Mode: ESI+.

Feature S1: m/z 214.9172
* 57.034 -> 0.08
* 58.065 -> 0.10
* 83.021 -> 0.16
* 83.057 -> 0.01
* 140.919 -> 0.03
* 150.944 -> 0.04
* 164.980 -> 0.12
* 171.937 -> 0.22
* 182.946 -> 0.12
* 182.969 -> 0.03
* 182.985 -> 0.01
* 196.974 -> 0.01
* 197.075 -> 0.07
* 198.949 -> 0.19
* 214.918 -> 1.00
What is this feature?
Reads as inorganic or metal-containing ion. This scan alone may not settle the call. Estimated probability 0.62. It comes off at 7.8 min.

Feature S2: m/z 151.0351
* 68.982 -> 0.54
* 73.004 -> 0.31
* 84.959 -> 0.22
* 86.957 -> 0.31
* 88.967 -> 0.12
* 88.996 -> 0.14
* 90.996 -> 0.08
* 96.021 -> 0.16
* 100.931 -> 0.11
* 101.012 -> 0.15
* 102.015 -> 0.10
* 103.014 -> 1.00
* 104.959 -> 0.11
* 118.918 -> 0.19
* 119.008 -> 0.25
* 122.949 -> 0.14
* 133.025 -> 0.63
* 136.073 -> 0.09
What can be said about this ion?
Mass differences fit H2O to 133.025, CH4O to 119.008. It comes off at 6.9 min.

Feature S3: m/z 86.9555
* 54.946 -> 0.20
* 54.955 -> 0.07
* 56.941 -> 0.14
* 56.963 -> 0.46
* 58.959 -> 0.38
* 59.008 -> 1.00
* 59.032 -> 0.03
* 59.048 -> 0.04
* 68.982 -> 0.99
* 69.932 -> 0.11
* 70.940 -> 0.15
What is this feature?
Reads as inorganic or metal-containing ion. Estimated probability 0.80. It comes off at 5.7 min.

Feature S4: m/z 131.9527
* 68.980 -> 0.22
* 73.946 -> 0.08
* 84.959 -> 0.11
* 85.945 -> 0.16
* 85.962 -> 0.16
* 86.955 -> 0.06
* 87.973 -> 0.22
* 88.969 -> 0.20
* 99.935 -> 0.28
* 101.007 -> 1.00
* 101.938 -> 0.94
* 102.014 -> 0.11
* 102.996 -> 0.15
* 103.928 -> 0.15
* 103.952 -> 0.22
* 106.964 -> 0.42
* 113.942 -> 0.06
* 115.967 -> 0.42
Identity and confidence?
Reads as inorganic or metal-containing ion. Estimated probability 0.80. It comes off at 8.0 min.

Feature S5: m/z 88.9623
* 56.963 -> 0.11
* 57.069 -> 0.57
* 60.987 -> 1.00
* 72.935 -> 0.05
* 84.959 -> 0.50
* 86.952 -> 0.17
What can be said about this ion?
Reads as inorganic or metal-containing ion. Estimated probability 0.80. It comes off at 6.1 min.

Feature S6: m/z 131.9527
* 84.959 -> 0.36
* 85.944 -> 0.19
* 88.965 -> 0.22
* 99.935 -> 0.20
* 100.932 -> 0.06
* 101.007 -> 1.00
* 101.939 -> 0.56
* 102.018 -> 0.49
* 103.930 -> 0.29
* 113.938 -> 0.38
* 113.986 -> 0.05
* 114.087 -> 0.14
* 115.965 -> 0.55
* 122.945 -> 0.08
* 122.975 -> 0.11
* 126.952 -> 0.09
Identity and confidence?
Reads as inorganic or metal-containing ion. This scan alone may not settle the call. Estimated probability 0.71. It comes off at 7.1 min.

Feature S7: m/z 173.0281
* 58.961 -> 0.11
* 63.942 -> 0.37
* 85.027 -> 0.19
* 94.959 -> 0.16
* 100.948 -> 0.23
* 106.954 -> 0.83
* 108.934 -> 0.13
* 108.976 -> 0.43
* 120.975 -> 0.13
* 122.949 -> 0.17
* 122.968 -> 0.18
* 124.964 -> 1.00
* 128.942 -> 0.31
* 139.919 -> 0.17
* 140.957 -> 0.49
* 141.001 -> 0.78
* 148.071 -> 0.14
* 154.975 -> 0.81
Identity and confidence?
Reads as inorganic or metal-containing ion. Estimated probability 0.80. It comes off at 6.3 min.

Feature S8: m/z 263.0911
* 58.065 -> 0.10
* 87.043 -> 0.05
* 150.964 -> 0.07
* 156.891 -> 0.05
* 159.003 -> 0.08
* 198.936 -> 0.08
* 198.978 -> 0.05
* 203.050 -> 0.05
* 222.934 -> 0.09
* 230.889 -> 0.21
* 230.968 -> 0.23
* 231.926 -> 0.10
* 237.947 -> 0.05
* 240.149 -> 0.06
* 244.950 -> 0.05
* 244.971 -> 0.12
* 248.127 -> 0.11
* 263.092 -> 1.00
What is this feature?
Small ions: 87.043 C4H7O2+, 58.065 C3H8N+. It comes off at 6.6 min.

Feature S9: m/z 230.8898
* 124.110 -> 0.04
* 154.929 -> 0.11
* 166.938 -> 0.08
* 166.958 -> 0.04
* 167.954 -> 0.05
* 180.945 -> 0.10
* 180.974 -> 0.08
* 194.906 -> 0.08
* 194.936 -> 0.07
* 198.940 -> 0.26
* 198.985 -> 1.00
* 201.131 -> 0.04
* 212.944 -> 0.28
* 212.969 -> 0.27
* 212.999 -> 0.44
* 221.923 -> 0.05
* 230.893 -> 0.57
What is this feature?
Reads as inorganic or metal-containing ion. Estimated probability 0.80. It comes off at 5.7 min.

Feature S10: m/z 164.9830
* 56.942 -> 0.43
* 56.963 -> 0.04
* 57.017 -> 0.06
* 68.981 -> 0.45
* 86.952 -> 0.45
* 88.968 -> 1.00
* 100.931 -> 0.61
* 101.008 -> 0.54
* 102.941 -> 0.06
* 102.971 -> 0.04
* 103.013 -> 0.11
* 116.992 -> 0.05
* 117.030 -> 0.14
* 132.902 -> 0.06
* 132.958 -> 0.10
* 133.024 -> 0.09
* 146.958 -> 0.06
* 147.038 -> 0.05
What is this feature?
Reads as inorganic or metal-containing ion. Estimated probability 0.80. It comes off at 6.8 min.

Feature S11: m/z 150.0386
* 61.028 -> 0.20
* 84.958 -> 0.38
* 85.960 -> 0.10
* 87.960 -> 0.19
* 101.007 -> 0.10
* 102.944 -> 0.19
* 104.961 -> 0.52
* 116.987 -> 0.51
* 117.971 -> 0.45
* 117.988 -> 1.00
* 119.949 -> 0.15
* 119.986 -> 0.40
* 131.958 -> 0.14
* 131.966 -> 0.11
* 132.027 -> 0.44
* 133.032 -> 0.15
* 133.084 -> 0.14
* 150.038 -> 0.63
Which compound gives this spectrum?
Mass differences fit H2O to 132.027. Small ions: 61.028 C2H5O2+. It comes off at 6.0 min.

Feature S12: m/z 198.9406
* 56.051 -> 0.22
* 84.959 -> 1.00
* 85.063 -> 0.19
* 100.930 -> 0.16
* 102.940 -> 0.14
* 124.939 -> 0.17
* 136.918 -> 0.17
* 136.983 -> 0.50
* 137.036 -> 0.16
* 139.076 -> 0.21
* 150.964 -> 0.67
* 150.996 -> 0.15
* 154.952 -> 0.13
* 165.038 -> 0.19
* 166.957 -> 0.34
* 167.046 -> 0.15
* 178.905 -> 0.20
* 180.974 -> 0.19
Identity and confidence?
Mass differences fit C2H2O3 to 124.939. It comes off at 6.4 min.

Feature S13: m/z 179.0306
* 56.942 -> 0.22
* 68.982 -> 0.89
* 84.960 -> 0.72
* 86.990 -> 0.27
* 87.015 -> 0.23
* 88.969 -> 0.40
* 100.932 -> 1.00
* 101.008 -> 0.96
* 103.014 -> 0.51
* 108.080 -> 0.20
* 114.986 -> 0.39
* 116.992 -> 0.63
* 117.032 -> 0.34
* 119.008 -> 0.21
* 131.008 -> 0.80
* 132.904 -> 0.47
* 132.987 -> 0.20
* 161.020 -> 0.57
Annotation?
Mass differences fit H2O to 161.020, C2H4O2 to 119.008. It comes off at 7.9 min.

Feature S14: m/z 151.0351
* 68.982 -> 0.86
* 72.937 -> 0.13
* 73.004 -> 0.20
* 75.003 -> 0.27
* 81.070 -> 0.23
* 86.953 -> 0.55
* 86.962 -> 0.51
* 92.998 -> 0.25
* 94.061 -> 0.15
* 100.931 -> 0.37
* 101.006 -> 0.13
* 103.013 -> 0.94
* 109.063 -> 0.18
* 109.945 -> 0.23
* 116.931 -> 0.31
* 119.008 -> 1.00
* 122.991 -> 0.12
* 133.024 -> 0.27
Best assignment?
Mass differences fit H2O to 133.024, CH4O to 119.008. It comes off at 6.4 min.

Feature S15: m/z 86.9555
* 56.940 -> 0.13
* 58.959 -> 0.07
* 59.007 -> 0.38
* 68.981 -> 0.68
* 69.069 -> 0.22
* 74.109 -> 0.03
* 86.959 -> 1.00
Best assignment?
Reads as inorganic or metal-containing ion. Estimated probability 0.80. It comes off at 6.4 min.

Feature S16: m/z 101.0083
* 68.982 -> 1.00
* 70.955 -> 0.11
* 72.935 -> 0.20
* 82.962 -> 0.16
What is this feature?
Reads as inorganic or metal-containing ion. Estimated probability 0.80. It comes off at 6.7 min.

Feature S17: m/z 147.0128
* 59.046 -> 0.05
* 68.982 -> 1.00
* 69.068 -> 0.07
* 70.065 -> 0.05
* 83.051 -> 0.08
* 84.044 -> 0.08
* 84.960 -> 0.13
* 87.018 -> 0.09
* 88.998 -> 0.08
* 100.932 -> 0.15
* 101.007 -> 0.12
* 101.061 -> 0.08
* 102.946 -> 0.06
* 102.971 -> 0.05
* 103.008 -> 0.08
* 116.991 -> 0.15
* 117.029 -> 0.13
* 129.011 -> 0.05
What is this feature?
Reads as inorganic or metal-containing ion. Estimated probability 0.80. It comes off at 7.4 min.

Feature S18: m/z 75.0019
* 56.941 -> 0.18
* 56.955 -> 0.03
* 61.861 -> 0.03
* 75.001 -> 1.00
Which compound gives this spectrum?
Reads as inorganic or metal-containing ion. This scan alone may not settle the call. Estimated probability 0.69. It comes off at 7.5 min.

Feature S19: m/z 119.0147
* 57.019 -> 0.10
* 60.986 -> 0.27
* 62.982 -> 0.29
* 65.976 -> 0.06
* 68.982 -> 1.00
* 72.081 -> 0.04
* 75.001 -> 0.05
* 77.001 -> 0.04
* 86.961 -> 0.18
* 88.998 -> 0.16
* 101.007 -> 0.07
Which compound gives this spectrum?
Reads as inorganic or metal-containing ion. Estimated probability 0.80. It comes off at 7.5 min.

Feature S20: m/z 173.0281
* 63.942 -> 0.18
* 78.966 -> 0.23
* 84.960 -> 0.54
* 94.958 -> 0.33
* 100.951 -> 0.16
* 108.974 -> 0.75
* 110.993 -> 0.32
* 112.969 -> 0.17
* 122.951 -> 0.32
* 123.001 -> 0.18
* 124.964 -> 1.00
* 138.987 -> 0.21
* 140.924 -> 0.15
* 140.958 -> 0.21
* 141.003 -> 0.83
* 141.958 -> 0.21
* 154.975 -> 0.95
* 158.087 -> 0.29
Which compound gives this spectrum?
Reads as inorganic or metal-containing ion. Estimated probability 0.80. It comes off at 7.2 min.

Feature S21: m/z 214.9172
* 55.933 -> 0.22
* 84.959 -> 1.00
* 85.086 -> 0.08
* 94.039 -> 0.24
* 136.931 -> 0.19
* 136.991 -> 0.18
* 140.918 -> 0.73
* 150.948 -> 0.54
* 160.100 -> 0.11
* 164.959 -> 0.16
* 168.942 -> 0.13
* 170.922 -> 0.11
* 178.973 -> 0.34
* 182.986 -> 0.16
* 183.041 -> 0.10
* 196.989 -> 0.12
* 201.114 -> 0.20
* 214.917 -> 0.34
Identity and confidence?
Reads as inorganic or metal-containing ion. This scan alone may not settle the call. Estimated probability 0.65. It comes off at 6.7 min.

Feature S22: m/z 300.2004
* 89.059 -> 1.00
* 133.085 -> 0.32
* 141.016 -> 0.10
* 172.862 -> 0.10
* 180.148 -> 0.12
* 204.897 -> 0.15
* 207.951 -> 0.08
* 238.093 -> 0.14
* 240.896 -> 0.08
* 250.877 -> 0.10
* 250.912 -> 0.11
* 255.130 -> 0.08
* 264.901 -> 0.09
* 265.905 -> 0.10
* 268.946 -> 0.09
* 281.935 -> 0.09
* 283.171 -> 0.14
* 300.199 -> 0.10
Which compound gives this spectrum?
Ion formula probably C12H30NO7+. This scan alone may not settle the call. It comes off at 6.4 min.

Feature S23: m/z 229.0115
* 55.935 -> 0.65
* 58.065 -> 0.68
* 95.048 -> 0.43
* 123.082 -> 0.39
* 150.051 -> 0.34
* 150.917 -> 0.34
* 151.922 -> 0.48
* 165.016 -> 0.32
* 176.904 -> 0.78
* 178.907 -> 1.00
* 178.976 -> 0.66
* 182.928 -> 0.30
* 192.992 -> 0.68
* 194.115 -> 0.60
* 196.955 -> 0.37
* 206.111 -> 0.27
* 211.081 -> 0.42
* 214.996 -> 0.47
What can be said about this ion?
Unassigned. It comes off at 7.1 min.

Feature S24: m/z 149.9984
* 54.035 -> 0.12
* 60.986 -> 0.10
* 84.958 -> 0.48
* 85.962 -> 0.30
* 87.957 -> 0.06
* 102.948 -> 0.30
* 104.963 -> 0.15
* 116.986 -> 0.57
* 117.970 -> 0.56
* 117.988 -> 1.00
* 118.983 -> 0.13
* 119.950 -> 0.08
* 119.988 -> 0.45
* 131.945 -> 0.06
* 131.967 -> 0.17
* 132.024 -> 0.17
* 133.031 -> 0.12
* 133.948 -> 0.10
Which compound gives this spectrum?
Reads as inorganic or metal-containing ion. Estimated probability 0.80. It comes off at 6.6 min.

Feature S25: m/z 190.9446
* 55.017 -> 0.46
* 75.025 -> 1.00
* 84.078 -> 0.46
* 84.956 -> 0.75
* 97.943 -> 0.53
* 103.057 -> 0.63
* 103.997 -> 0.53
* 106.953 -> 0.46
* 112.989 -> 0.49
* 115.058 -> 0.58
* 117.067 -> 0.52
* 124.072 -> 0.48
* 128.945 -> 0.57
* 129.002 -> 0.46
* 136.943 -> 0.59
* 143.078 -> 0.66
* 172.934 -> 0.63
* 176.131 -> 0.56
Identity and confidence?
Mass differences fit H2O to 172.934. It comes off at 6.8 min.

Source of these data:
Acquired on: 6545 Q-TOF LC/MS
Run type: blank
Project: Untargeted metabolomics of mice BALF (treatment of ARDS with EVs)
